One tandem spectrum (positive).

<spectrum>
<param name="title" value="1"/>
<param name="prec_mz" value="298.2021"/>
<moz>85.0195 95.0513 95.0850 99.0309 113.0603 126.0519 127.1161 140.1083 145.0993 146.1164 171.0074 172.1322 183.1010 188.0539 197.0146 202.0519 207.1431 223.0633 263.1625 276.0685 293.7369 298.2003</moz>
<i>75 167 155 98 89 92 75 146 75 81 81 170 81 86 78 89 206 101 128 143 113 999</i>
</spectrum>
The ion is C16H28NO4+. This scan alone may not settle the call. RT 3.6 min.

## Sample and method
Sample origin: Homo sapiens
Acquired on: maXis
Sample metadata: material: feces
Data set: Danone fermentation study
Tags: fecal, fermentation, fermented foods
